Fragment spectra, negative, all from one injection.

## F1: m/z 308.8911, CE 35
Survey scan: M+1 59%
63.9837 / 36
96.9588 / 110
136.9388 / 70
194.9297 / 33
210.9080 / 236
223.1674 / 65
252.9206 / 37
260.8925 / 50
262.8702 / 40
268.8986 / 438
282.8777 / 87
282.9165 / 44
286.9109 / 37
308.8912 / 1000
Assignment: Reads as inorganic or metal-containing ion. Confidence 0.65. RT = 15.3 min

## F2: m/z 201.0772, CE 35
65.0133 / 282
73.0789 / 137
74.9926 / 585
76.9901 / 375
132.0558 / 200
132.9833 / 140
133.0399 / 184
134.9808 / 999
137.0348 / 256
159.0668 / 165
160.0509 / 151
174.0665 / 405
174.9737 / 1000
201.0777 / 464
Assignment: Neutral losses: HCN to 174.0665, C2H2O to 159.0668. By mass alone: 159.0668 C7H11O4-. RT = 18.3 min

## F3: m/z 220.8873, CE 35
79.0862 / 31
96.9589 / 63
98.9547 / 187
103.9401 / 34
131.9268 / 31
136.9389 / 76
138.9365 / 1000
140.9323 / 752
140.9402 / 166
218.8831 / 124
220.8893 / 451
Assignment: Reads as inorganic or metal-containing ion. Confidence 0.80. RT = 14.6 min

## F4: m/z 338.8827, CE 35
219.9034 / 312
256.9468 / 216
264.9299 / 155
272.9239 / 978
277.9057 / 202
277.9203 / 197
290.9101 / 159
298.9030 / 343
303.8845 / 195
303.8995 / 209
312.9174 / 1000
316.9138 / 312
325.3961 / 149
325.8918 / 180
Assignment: Reads as inorganic or metal-containing ion. Confidence 0.65. RT = 19.6 min

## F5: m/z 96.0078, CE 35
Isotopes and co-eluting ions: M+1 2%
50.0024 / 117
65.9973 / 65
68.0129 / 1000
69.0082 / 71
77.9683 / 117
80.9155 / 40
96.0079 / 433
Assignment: Neutral losses: CO to 68.0129, CH2O2 to 50.0024. RT = 24.0 min

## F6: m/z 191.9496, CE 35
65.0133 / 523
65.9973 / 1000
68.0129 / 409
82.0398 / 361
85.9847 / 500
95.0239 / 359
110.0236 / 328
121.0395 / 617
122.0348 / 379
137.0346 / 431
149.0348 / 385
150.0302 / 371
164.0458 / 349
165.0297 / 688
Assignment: Unassigned. The spectrum may be mixed. RT = 24.7 min

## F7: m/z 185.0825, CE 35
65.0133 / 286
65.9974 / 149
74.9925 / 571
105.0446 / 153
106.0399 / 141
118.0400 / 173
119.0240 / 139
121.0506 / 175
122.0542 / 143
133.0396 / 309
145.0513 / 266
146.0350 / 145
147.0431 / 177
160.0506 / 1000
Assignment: By mass alone: 145.0513 C6H9O4-. RT = 20.2 min

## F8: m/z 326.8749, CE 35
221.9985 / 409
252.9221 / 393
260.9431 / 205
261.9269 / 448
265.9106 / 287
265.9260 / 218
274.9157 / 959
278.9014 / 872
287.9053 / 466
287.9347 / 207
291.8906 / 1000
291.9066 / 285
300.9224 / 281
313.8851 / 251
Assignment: Reads as inorganic or metal-containing ion. Confidence 0.80. RT = 21.3 min

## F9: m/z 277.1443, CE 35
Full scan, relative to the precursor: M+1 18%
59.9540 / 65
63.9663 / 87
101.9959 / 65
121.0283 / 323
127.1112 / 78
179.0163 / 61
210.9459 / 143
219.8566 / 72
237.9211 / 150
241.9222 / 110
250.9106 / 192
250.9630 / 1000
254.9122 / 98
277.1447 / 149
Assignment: Likely formula C16H22O4 ([M-H]-, ion C16H21O4-). Some main peaks are unassigned, so the spectrum may be mixed. RT = 21.9 min

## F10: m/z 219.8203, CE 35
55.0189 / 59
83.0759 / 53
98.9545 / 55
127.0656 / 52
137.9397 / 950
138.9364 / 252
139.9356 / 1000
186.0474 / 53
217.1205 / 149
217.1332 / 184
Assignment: Reads as inorganic or metal-containing ion. Confidence 0.65. RT = 14.9 min

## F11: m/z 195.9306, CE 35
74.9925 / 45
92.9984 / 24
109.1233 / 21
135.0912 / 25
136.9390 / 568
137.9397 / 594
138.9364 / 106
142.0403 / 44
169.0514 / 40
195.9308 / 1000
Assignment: Reads as inorganic or metal-containing ion. Confidence 0.65. RT = 15.3 min

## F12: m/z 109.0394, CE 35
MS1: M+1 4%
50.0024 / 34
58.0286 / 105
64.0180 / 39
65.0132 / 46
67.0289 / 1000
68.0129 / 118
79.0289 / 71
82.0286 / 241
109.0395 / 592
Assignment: Neutral losses: HCN to 82.0286, C2H2O to 67.0289. RT = 20.0 min

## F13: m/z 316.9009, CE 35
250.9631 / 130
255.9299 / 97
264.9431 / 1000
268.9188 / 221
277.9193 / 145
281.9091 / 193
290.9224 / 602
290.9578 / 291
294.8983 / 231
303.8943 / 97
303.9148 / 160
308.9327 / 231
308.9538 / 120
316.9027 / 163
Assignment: Reads as inorganic or metal-containing ion. Confidence 0.80. RT = 19.3 min

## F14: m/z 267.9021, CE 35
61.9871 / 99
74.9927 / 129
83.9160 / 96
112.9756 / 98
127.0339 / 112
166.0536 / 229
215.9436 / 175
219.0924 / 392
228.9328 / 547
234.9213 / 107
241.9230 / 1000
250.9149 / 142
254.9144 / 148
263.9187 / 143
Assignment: Reads as inorganic or metal-containing ion. Confidence 0.80. RT = 16.9 min

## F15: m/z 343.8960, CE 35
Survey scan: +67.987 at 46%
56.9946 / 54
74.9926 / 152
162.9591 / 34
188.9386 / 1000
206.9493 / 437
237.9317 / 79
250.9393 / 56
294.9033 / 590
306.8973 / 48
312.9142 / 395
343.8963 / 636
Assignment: Reads as inorganic or metal-containing ion. Confidence 0.80. RT = 24.6 min

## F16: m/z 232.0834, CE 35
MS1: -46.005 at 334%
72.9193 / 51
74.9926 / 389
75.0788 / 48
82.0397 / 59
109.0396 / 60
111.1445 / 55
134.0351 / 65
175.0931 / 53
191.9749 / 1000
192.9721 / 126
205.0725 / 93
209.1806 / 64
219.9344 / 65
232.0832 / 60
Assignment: Best ion formula, uncertain: C10H10N5O2-. This ion alone may not settle the call. Some main peaks are unassigned, so the spectrum may be mixed. RT = 21.4 min

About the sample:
MS platform: Q Exactive
Method: HILIC negative mode DDA
Dose: 90 nM
Material: marine particulate matter on filter
Treatment: 13C7,15N-labelled homarine
Time: 0 hours
Setting: Puget Sound seawater, 8 m depth, summer
Latitude and longitude as deposited: 48.15 N, 123.01 W
Data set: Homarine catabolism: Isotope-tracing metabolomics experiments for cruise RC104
